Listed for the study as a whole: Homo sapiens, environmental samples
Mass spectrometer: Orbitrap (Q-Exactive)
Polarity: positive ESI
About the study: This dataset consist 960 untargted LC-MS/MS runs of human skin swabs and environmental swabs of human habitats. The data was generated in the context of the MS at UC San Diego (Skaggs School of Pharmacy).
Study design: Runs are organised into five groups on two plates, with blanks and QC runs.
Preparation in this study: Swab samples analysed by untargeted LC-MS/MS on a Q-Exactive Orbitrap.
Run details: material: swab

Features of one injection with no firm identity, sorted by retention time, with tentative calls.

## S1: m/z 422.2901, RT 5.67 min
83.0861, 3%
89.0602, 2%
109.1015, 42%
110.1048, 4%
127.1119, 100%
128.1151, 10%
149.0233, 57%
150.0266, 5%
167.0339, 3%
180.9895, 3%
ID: Tentative composition C24H40NO5+. (p = 0.86).
Peaks: 109.1015 = C8H13+; 127.1119 = C8H15O+; 149.0233 = C8H5O3+

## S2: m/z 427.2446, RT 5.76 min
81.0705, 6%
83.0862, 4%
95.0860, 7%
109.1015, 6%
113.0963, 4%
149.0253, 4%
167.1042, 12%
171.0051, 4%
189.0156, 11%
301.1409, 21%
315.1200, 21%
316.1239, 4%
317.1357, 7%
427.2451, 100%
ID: Tentative composition C24H36NaO5+. (p = 0.60).
Peaks: 81.0705 = C6H9+; 83.0862 = C6H11+; 95.0860 = C7H11+; 109.1015 = C8H13+; 113.0963 = C7H13O+; 167.1042 = C8H16NaO2+; 189.0156 = C8H6NaO4+; 301.1409 = C16H22NaO4+ loss of C8H14O; 315.1200 = C16H20NaO5+ loss of C8H16; 317.1357 = C16H22NaO5+ loss of C8H14; 427.2451 = C24H36NaO5+ precursor

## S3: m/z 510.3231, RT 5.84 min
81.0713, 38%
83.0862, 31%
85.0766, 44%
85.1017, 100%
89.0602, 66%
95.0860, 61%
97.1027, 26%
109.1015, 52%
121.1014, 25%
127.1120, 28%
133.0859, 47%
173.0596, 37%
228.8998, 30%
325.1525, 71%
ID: Small ions: 127.1120 C8H15O+, 109.1015 C8H13+, 95.0860 C7H11+, 89.0602 C4H9O2+, 85.1017 C6H13+, 85.0766 C4H9N2+, 83.0862 C6H11+. Often a marker: 89.0602 (polyethylene glycol unit); isomers are possible.

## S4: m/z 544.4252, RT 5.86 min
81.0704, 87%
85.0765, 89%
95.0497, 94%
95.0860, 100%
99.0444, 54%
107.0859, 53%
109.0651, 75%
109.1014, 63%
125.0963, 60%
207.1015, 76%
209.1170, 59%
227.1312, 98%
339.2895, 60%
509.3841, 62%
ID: Small ions: 109.1014 C8H13+, 109.0651 C7H9O+, 107.0859 C8H11+, 99.0444 C5H7O2+, 95.0860 C7H11+, 95.0497 C6H7O+, 85.0765 C4H9N2+, 81.0704 C6H9+.

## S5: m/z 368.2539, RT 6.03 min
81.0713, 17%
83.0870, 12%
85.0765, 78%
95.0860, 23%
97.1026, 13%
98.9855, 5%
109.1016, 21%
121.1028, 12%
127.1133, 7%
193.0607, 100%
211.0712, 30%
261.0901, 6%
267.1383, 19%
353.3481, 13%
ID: Tentative composition C19H34N3O4+. (p = 0.81).
Peaks: 85.0765 = C4H9N2+; 95.0860 = C7H11+; 109.1016 = C8H13+; 193.0607 = C9H9N2O3+ loss of C10H25NO; 211.0712 = C9H11N2O4+ loss of C10H23N

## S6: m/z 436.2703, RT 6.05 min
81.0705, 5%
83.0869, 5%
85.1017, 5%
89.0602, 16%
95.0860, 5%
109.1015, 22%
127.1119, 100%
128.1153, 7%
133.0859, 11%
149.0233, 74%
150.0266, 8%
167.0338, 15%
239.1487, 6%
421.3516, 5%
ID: Candidate ion formulas, none certain: C24H38NO6+, score 0.48. Small ions: 127.1119 C8H15O+, 109.1015 C8H13+, 89.0602 C4H9O2+, 85.1017 C6H13+. Often a marker: 89.0602 (polyethylene glycol unit); isomers are possible.

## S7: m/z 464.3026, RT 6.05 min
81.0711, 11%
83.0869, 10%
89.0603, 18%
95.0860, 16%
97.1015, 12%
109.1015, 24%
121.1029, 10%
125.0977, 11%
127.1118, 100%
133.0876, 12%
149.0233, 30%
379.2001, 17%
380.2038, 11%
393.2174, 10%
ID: Candidate ion formulas, none certain: C26H42NO6+, score 0.08. Small ions: 127.1118 C8H15O+, 109.1015 C8H13+, 97.1015 C7H13+, 95.0860 C7H11+, 89.0603 C4H9O2+. Often a marker: 89.0603 (polyethylene glycol unit); isomers are possible.

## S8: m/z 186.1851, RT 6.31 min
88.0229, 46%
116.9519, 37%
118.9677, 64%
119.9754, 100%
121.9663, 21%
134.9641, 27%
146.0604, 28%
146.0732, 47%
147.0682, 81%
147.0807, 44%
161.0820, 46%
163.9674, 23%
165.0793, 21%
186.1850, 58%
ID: Tentative composition C11H24NO+. The call may need more than this one scan. Much of the strong signal is not assigned to this ion.
